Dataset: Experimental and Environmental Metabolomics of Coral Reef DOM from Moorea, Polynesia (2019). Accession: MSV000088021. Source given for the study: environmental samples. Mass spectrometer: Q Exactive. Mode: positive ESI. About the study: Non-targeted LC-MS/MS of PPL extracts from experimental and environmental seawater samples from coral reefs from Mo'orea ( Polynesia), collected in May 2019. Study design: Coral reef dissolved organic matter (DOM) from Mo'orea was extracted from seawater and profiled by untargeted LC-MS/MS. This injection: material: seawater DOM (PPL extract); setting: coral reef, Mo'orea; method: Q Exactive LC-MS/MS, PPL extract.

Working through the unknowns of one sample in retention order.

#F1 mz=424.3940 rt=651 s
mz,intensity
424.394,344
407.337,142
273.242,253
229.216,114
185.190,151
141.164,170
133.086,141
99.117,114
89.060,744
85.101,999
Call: Fragments with one fitting formula: 141.164 C10H21+, 99.117 C7H15+, 89.060 C4H9O2+, 85.101 C6H13+. Commonly read as 89.060 (polyethylene glycol unit), though other structures fit. Formula: undetermined. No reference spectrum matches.

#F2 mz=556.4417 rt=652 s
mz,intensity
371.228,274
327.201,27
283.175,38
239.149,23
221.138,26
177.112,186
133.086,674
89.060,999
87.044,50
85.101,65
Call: [M+NH4]+ of C28H58O9; probably Octaethylene glycol monododecyl ether, CCCCCCCCCCCCOCCOCCOCCOCCOCCOCCOCCOCCO or a near isomer. Likely class: Organooxygen compounds.
Peak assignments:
85.101 C6H13+
87.044 C4H7O2+
89.060 C4H9O2+
177.112 C8H17O4+
371.228 C16H35O9+
Chance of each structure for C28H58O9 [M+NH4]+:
Octaethylene glycol monododecyl ether, CCCCCCCCCCCCOCCOCCOCCOCCOCCOCCOCCOCCO: 74%
something else: 26%

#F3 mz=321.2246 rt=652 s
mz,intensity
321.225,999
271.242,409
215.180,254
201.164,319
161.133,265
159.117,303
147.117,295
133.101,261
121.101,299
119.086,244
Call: Ranked ion formulas (unconfirmed): C20H33OS+ (100% of fragment height). Under C20H33OS+: fragment formulas: 271.242 C20H31+, 215.180 C16H23+, 201.164 C15H21+, 161.133 C12H17+, 159.117 C12H15+, 147.117 C11H15+, 119.086 C9H11+. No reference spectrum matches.

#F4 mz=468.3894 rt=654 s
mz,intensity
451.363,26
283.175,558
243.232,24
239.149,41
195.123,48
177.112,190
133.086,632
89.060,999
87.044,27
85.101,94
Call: Ion C24H54NO7+, likely [M+NH4]+ of C24H50O7; structure open. Likely class: Organooxygen compounds.
Peak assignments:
85.101 C6H13+
195.123 C8H19O5+
239.149 C10H23O6+
283.175 C12H27O7+
Chance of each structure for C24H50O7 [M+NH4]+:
Hexaethylene glycol monododecyl ether, CCCCCCCCCCCCOCCOCCOCCOCCOCCOCCO: 38%
CCCCCCCCCCC(C)OCCOCCOCCOCCOCCOCCO (in silico): 5%
something else: 57%

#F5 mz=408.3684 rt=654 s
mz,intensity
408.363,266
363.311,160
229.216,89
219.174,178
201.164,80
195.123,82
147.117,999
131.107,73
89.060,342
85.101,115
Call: Best ion formula, uncertain: C22H50NO5+.
Peak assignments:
85.101 C6H13+
131.107 C7H15O2+
147.117 C11H15+
195.123 C8H19O5+
201.164 C15H21+
219.174 C15H23O+
363.311 C20H43O5+ loss of C2H7N
Chance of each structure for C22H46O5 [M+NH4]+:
2-[2-[2-(2-tetradecoxyethoxy)ethoxy]ethoxy]ethanol, CCCCCCCCCCCCCCOCCOCCOCCOCCO: 27%
something else: 73%

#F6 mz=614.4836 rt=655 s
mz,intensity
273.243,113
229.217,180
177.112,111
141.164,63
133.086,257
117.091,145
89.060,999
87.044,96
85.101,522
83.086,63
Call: Ion C31H68NO10+, likely [M+NH4]+ of C31H64O10; structure open. Likely class: Organooxygen compounds.
Peak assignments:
83.086 C6H11+
85.101 C6H13+
87.044 C4H7O2+
89.060 C4H9O2+
117.091 C6H13O2+
141.164 C10H21+
177.112 C8H17O4+
229.217 C14H29O2+
273.243 C16H33O3+
Chance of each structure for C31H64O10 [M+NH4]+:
CCCCCCCCCCOCCOCCOCCOCCOCCOCCOCCOCCOCCOC(C)C: 18%
something else: 82%

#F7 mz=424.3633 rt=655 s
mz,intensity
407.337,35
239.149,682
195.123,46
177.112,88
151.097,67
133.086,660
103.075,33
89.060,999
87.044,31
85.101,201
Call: [M+NH4]+ of C22H46O6; probably Laureth-5, CCCCCCCCCCCCOCCOCCOCCOCCOCCO or a near isomer. Likely class: Organooxygen compounds.
Peak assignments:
85.101 C6H13+
151.097 C6H15O4+
195.123 C8H19O5+
239.149 C10H23O6+
Chance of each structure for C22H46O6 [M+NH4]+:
Laureth-5, CCCCCCCCCCCCOCCOCCOCCOCCOCCO: 80%
something else: 20%

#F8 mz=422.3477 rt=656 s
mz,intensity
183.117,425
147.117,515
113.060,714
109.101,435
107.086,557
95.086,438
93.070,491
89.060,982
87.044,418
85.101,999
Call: Best ion formula, uncertain: C22H48NO6+.
Peak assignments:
85.101 C6H13+
87.044 C4H7O2+
93.070 C7H9+
95.086 C7H11+
107.086 C8H11+
109.101 C8H13+
113.060 C6H9O2+
147.117 C11H15+
183.117 C14H15+

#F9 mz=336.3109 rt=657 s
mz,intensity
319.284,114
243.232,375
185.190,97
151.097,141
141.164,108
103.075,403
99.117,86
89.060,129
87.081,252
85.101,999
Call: Tentatively Triethylene Glycol Monododecyl Ether, CCCCCCCCCCCCOCCOCCOCCO or a related isomer (C18H38O4, [M+NH4]+). Likely class: Organooxygen compounds.
Peak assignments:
85.101 C6H13+
87.081 C5H11O+
99.117 C7H15+
103.075 C5H11O2+
141.164 C10H21+
151.097 C6H15O4+
243.232 C15H31O2+ loss of C3H11NO2
319.284 C18H39O4+ loss of NH3

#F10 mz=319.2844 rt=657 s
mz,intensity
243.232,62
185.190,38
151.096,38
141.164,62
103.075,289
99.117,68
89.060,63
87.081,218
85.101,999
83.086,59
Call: Tentatively Triethylene Glycol Monododecyl Ether, CCCCCCCCCCCCOCCOCCOCCO or a related isomer (C18H38O4, [M+H]+). Likely class: Organooxygen compounds.
Peak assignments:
83.086 C6H11+
85.101 C6H13+
87.081 C5H11O+
99.117 C7H15+
103.075 C5H11O2+
141.164 C10H21+
243.232 C15H31O2+ loss of C3H8O2

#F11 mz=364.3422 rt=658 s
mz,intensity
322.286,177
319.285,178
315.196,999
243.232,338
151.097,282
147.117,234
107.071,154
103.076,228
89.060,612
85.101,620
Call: Ion C20H46NO4+, likely [M+NH4]+ of C20H42O4; structure open. This scan alone may not settle the call.
Peak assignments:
85.101 C6H13+
103.076 C5H11O2+
107.071 C4H11O3+
147.117 C11H15+
151.097 C6H15O4+
319.285 C18H39O4+ loss of C2H7N
Chance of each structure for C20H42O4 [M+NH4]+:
2-[2-(2-tetradecoxyethoxy)ethoxy]ethanol, CCCCCCCCCCCCCCOCCOCCOCCO: 24%
something else: 76%

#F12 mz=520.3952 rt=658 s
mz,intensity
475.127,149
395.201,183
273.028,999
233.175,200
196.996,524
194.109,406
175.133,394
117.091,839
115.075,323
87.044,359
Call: Fragments with one fitting formula: 117.091 C6H13O2+, 115.075 C6H11O2+, 87.044 C4H7O2+. Formula: undetermined. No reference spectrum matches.

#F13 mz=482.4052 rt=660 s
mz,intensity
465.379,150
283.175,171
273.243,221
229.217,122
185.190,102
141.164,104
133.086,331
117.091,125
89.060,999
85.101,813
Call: Tentatively CCCCCCCCCCCCCOCCOCCOCCOCCOCCOCCO or a related isomer (C25H52O7, [M+NH4]+). Likely class: Organooxygen compounds.
Peak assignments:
85.101 C6H13+
117.091 C6H13O2+
141.164 C10H21+
185.190 C12H25O+
229.217 C14H29O2+
283.175 C12H27O7+
465.379 C25H53O7+ loss of NH3

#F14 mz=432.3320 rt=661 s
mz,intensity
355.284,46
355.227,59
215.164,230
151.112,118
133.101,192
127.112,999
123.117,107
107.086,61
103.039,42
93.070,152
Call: Best ion formula, uncertain: C23H46NO6+.
Peak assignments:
93.070 C7H9+
103.039 C4H7O3+
107.086 C8H11+
123.117 C9H15+
127.112 C8H15O+
151.112 C10H15O+
215.164 C12H23O3+
355.284 C21H39O4+ loss of C2H7NO2

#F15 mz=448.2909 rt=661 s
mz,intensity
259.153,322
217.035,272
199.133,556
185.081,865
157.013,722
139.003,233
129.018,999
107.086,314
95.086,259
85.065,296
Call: Best ion formula, uncertain: C22H42NO8+.
Peak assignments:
85.065 C5H9O+
95.086 C7H11+
107.086 C8H11+
129.018 C5H5O4+
157.013 C6H5O5+
185.081 C9H13O4+
199.133 C11H19O3+
217.035 C8H9O7+
259.153 C13H23O5+
